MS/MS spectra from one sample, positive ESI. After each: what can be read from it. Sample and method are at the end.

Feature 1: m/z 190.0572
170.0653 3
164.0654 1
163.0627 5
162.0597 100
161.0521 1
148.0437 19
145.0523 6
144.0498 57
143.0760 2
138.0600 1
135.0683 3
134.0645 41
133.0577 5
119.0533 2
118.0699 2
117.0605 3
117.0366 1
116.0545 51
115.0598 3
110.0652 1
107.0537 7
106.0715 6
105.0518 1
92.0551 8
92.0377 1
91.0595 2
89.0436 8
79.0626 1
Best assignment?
Probably not a sample metabolite as such: aluminium adduct ion, AlC10H11O2+. Retention 170 s.

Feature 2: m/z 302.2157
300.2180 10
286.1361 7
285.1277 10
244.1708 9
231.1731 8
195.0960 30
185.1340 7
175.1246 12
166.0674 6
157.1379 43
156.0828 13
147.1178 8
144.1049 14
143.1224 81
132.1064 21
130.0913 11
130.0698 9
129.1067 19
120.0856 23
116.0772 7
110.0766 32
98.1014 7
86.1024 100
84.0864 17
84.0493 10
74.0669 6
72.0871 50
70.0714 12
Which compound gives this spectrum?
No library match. No confident formula. Small ions: 156.0828 C11H10N+. Retention 186 s.

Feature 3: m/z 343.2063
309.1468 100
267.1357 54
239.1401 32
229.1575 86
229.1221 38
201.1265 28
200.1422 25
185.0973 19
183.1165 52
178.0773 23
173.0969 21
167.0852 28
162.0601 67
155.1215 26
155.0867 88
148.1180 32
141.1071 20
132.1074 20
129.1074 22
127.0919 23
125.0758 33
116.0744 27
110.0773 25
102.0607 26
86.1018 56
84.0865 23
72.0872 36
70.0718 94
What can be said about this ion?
Probably not a sample metabolite as such: calcium adduct ion, CaC16H33NO4+. Retention 170 s.

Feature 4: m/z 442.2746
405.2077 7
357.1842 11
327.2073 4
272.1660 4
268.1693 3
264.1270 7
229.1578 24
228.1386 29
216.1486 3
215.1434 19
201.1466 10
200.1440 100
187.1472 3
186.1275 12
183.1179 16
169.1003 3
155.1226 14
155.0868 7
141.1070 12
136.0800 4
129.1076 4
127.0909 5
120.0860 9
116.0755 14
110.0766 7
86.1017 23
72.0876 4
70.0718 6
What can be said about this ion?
C25H36N3O4+; most likely C25H35N3O4 as [M+H]+. No structure assigned. Class: Phenols. This scan alone may not settle the call. Retention 200 s.
Possible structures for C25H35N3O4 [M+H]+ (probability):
NCCCCN(CCCNC(=O)CCc1ccc(O)cc1)C(=O)CCc1ccc(O)cc1 (in silico) 9%
O=C(CCc1ccc(O)cc1)NCCCCNCCCNC(=O)CCc1ccc(O)cc1 (in silico) 4%
not listed 87%
Peak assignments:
357.1842 C20H25N2O4+ loss of C5H11N
327.2073 C20H27N2O2+
229.1578 C11H21N2O3+
228.1386 C15H18NO+
215.1434 C15H19O+
200.1440 C14H18N+
186.1275 C13H16N+
183.1179 C14H15+
155.0868 C12H11+

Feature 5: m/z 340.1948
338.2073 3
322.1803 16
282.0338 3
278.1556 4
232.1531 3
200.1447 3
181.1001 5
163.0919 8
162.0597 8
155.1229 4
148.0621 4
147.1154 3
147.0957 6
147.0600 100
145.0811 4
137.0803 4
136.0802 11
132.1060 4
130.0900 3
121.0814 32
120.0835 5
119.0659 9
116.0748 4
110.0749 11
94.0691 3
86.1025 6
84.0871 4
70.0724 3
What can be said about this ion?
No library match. Formula candidates: C13H30N3O5S+ (score 0.10, explains 77%). Retention 176 s.

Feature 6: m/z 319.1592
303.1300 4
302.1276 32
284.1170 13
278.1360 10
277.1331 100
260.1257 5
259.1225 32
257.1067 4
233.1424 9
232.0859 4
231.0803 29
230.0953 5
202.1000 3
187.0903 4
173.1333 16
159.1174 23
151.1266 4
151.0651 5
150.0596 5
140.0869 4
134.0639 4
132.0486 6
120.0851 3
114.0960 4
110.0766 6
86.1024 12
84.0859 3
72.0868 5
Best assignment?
Reads as metal adduct ion. Retention 179 s.

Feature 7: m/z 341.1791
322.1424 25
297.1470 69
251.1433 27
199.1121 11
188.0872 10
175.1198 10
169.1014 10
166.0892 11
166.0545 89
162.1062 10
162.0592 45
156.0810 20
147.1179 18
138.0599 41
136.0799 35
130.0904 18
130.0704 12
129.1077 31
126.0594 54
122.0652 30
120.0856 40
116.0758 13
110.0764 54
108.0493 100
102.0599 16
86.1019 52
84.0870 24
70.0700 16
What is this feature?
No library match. No confident formula. Small ions: 147.1179 C11H15+. Retention 186 s.

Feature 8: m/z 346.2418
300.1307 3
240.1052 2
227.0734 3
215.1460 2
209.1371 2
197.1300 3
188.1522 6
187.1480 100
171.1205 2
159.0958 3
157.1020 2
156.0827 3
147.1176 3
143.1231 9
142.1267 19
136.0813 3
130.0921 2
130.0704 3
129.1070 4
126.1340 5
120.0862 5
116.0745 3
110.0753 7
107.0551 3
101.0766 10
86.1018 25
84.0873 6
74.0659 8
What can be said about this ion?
Ion formula probably C21H32NO3+. This scan alone may not settle the call. Retention 202 s.
Peak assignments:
187.1480 C14H19+

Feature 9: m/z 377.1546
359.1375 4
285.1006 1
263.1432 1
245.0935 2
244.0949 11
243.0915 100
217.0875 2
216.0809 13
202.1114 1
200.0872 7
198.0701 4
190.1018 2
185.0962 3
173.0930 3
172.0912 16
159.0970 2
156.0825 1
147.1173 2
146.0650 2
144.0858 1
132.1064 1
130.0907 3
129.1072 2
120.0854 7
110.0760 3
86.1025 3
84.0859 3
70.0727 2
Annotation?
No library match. Formula candidates: C19H25N2O4S+ (score 0.42, explains 79%). Retention 195 s.

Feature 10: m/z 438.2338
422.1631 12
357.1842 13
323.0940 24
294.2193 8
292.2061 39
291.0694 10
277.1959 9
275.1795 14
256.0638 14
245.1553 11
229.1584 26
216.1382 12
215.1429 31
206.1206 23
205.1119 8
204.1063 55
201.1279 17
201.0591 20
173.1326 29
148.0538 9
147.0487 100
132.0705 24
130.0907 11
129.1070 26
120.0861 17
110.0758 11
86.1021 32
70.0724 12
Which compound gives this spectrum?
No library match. Formula candidates: C23H36NO5S+ (score 0.25, explains 73%). Retention 219 s.

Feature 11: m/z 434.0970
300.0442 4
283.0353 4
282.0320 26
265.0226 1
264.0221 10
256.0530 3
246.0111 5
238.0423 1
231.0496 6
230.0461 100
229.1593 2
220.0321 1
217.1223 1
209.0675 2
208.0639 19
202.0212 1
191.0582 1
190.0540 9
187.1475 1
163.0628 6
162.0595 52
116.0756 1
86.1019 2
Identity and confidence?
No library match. Formula candidates: C15H21N3O10P+ (score 0.21, explains 94%). Retention 173 s.

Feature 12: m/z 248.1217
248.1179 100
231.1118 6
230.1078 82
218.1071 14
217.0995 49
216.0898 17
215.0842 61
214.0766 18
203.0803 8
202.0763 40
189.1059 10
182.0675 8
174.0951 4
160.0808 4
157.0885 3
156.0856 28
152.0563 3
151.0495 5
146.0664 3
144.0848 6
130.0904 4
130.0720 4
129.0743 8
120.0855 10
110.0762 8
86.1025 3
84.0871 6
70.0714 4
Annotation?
Reads as metal adduct ion. Retention 164 s.

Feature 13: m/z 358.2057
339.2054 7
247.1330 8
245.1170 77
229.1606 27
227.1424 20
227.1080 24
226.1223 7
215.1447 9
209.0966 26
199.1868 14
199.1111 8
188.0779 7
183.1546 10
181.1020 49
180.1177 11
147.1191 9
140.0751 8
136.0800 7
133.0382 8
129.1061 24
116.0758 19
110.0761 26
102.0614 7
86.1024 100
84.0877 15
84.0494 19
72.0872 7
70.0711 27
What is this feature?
Ion formula probably C21H28NO4+. This scan alone may not settle the call. Some main peaks are unassigned, so the spectrum may be mixed. Retention 165 s.

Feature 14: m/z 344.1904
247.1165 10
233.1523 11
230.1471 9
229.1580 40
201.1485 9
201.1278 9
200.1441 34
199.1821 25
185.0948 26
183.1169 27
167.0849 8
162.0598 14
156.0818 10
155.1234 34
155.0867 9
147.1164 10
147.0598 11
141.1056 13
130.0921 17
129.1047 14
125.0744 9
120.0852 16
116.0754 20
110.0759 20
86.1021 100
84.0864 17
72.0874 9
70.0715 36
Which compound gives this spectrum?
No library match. No confident formula. Small ions: 156.0818 C11H10N+, 155.0867 C12H11+. Retention 175 s.

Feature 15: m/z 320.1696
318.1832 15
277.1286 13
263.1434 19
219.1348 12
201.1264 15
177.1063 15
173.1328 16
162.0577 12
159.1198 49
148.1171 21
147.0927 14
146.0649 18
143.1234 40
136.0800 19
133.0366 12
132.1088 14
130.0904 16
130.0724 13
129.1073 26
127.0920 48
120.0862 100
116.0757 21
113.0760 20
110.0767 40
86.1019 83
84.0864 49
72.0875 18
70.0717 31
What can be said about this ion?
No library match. No confident formula. Retention 188 s.

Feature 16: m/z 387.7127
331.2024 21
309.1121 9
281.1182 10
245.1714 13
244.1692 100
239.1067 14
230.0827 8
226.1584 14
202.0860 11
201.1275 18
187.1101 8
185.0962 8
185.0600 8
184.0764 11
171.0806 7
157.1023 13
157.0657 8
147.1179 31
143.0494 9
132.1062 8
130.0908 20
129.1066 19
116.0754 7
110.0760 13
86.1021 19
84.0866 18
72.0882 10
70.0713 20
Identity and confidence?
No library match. No confident formula. Small ions: 157.1023 C12H13+, 147.1179 C11H15+. Retention 163 s.

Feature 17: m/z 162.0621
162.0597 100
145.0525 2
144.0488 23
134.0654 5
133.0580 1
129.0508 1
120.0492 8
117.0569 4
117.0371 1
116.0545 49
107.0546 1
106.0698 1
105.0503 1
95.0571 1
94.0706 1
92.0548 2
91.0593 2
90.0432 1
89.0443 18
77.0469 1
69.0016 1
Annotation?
C6H12NO2S+; most likely C6H11NO2S as [M+H]+. No structure assigned. Retention 209 s.
Peak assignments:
162.0597 C6H12NO2S+ precursor
144.0488 C6H10NOS+ loss of H2O
134.0654 C5H12NOS+ loss of CO
120.0492 C4H10NOS+ loss of C2H2O
116.0545 C5H10NS+ loss of CH2O2

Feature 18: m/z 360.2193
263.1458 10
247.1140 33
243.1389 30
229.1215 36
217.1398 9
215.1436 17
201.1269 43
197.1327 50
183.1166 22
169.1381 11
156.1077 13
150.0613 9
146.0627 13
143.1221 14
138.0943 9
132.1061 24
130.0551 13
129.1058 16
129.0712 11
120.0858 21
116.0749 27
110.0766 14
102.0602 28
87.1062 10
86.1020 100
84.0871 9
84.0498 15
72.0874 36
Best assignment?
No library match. No confident formula. Small ions: 129.0712 C10H9+. Retention 191 s.

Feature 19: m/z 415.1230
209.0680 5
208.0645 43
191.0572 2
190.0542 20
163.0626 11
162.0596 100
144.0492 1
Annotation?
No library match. Formula candidates: C14H27N2O8S2+ (score 0.20, explains 100%). Retention 172 s.

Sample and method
Source: Mus musculus
Acquired on: impact
Sample: method: LC-MS C18 positive ESI, maXis Impact; latitude and longitude as deposited: 32.84 N, 117.26 W; extract: 50% methanol; material: feces; treatment: Trypanosoma cruzi infection (CL+Luc); time: day 17 post-infection; infection phase: post; health: Chagas disease (infected)
